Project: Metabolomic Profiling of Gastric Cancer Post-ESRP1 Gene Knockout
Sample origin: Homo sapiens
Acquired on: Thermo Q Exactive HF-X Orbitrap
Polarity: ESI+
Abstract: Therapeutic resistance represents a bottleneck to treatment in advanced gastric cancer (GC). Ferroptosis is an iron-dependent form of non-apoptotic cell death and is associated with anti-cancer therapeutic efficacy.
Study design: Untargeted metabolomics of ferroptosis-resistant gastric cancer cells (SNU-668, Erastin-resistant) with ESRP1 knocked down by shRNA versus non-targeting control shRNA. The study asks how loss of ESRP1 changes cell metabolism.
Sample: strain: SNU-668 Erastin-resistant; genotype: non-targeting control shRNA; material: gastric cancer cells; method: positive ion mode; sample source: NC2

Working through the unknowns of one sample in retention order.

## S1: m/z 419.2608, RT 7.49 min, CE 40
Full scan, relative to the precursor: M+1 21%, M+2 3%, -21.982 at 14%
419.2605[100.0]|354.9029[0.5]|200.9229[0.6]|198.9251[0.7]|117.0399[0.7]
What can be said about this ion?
Ion formula probably C19H40NaO8+. Another ion of the same compound would help confirm this.

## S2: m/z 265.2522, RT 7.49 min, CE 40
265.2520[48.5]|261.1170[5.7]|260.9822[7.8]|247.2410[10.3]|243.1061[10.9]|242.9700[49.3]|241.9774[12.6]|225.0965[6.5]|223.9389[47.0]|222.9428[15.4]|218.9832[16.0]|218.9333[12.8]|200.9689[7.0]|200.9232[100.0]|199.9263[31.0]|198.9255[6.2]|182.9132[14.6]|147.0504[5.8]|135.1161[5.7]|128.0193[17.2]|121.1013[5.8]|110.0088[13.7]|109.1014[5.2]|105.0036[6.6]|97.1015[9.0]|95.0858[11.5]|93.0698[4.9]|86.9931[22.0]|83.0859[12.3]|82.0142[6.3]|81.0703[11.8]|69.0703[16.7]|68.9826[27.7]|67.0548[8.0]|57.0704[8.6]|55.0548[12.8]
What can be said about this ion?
Ion formula C18H33O+; adduct and structure open. A better scan would help confirm this. Some main peaks are unassigned, so the spectrum may be mixed. The spectrum may be mixed.

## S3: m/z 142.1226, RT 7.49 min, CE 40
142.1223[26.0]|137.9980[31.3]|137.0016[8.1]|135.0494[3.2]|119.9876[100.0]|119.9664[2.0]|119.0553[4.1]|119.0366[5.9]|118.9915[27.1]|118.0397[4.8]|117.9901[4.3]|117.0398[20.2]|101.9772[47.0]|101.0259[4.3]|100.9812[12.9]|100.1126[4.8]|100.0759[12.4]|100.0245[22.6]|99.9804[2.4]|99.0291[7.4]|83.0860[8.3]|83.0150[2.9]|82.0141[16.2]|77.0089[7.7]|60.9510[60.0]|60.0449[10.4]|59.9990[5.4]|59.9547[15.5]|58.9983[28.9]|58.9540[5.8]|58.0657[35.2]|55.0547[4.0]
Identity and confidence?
Ion formula C8H16NO+; adduct and structure open. A better scan would help confirm this. Some main peaks are unassigned, so the spectrum may be mixed. The spectrum may be mixed.

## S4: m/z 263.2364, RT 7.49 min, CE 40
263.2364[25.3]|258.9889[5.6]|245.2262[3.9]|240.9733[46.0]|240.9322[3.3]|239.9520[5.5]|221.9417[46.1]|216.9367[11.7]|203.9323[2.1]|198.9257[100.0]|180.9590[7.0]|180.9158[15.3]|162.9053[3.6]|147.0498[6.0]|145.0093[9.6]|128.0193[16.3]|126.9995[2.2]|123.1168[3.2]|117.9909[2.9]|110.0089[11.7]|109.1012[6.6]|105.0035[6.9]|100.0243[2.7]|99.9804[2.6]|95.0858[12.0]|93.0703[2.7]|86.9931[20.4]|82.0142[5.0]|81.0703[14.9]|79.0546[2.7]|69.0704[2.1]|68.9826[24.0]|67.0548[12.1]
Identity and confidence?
Ion formula C18H31O+; adduct and structure open. A better scan would help confirm this. Some main peaks are unassigned, so the spectrum may be mixed. The spectrum may be mixed.

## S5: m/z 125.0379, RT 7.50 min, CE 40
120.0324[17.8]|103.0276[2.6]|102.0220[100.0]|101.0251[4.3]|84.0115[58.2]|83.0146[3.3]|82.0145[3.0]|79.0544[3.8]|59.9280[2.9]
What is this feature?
Likely calcium adduct ion: CaC4H9N2+. Confidence 0.61.

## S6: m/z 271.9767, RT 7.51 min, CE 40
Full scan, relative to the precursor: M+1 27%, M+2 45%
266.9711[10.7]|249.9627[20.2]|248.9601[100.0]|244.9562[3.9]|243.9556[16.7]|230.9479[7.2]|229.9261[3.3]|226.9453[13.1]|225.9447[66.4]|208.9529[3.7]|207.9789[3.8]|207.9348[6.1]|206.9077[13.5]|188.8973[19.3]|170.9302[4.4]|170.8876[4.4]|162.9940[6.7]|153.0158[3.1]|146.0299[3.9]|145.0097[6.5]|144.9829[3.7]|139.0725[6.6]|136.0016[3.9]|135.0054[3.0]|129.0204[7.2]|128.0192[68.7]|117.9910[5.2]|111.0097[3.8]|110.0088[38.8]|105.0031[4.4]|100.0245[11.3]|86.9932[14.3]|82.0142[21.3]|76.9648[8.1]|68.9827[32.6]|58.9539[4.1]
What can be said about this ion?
Reads as inorganic or metal-containing ion. Confidence 0.80.

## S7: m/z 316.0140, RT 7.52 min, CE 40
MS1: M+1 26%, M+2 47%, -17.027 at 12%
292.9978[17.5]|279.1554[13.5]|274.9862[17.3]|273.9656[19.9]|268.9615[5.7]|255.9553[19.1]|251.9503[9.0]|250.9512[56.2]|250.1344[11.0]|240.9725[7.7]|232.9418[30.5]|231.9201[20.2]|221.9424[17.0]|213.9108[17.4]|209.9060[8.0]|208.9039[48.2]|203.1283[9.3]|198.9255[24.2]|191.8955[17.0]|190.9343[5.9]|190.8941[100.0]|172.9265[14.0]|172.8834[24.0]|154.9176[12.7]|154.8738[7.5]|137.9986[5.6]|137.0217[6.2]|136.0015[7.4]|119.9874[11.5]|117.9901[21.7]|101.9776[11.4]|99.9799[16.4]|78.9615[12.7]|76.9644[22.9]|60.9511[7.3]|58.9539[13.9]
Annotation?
Reads as inorganic or metal-containing ion. Confidence 0.80.

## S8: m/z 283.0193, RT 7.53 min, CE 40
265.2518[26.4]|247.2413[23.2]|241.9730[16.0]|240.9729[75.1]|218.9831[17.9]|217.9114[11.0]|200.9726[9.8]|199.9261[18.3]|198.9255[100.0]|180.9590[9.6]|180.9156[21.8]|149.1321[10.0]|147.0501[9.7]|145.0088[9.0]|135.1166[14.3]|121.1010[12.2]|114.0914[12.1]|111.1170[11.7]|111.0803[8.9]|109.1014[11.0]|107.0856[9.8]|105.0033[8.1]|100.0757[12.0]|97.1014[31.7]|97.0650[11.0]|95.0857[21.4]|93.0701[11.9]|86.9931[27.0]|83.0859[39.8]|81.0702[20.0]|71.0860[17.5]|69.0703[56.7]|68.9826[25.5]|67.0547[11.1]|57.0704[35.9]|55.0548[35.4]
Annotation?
Neutral losses: C3H6 to 240.9729. By mass alone: 81.0702 C6H9+, 71.0860 C5H11+, 69.0703 C5H9+, 67.0547 C5H7+, 57.0704 C4H9+, 55.0548 C4H7+. The spectrum may be mixed.

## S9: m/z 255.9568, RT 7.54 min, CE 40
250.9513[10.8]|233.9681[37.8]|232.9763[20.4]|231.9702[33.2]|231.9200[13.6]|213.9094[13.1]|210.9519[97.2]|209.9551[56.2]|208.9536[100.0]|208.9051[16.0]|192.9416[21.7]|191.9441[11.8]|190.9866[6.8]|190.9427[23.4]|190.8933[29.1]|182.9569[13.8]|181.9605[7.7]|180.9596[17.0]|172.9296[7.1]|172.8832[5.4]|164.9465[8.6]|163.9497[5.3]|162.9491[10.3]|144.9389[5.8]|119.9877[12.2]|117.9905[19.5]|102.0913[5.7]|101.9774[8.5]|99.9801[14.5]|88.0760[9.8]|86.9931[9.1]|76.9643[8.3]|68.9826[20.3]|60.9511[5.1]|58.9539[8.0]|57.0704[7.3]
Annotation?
Reads as inorganic or metal-containing ion. Confidence 0.80. The spectrum may be mixed.

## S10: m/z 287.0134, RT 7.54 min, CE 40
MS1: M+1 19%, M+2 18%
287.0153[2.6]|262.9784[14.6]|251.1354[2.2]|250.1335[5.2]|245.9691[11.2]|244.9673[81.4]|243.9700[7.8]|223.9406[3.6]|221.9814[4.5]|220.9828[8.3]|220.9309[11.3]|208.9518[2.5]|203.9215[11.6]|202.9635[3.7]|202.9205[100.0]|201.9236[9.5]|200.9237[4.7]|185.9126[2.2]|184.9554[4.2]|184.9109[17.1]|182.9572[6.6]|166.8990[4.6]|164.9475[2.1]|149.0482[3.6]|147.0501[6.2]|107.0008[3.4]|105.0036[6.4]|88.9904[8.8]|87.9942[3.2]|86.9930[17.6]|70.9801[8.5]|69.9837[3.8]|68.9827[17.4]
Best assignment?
Reads as inorganic or metal-containing ion. Confidence 0.80.

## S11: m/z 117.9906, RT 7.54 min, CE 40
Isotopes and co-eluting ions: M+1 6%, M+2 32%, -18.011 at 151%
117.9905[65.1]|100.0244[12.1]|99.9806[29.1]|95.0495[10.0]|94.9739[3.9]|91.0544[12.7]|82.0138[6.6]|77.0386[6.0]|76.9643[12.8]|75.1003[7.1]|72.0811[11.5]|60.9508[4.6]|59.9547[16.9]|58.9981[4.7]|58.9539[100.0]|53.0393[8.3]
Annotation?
Likely magnesium adduct ion: MgC2H5NOCl+. Confidence 0.82.

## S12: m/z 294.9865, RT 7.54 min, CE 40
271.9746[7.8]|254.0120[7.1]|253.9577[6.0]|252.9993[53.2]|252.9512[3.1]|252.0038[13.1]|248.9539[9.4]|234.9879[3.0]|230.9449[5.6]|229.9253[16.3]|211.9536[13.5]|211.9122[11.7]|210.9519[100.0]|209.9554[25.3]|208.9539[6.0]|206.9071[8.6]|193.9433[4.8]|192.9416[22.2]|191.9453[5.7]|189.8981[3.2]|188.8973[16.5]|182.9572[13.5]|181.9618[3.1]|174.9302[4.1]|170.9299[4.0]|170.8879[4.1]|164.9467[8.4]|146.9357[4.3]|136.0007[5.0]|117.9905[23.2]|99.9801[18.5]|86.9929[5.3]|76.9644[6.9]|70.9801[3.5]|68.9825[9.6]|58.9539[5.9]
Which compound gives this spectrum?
Reads as inorganic or metal-containing ion. Confidence 0.80. The spectrum may be mixed.

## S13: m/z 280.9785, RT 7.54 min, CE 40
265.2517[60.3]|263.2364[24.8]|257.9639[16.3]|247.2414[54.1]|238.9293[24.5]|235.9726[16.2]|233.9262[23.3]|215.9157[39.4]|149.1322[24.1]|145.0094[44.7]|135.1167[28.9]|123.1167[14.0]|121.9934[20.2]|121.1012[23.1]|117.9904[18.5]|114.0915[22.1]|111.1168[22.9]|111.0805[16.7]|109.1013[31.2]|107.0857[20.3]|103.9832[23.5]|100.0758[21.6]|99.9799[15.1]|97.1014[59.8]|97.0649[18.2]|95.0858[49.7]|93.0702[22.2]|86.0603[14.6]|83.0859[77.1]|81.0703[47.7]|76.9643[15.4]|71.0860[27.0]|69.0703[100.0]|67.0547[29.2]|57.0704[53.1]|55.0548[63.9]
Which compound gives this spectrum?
By mass alone: 71.0860 C5H11+, 69.0703 C5H9+, 67.0547 C5H7+, 57.0704 C4H9+, 55.0548 C4H7+. The spectrum may be mixed.

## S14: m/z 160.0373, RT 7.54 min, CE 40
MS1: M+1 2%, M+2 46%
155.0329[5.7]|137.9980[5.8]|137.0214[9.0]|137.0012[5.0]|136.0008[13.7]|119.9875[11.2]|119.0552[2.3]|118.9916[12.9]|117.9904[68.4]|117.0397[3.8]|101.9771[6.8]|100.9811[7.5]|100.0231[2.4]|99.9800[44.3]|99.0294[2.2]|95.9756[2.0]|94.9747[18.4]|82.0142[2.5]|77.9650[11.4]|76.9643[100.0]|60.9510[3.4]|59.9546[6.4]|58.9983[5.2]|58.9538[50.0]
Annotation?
Likely magnesium adduct ion: MgC5H11NOCl+. Confidence 0.57.

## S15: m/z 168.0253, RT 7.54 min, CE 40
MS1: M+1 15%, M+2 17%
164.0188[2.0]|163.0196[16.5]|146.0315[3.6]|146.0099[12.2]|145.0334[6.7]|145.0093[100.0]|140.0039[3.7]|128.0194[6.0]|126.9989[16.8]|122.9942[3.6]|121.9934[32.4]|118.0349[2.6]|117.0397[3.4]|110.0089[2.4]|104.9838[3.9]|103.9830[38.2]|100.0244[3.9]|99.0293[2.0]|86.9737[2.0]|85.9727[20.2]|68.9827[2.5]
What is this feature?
Likely magnesium adduct ion: MgC4H6N3O3+. Confidence 0.55.

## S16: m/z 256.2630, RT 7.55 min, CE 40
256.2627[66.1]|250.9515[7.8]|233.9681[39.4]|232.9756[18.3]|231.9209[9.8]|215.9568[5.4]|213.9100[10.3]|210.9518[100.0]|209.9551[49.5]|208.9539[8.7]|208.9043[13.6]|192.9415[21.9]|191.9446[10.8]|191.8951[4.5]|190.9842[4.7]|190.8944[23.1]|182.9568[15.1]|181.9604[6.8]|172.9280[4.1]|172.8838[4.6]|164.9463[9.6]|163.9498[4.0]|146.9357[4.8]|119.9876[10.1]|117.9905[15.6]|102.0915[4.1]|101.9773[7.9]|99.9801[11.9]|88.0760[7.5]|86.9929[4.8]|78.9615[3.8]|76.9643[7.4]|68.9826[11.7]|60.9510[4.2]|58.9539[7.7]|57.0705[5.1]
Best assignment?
Ion formula C16H34NO+; adduct and structure open. A better scan would help confirm this. Some main peaks are unassigned, so the spectrum may be mixed. The spectrum may be mixed.
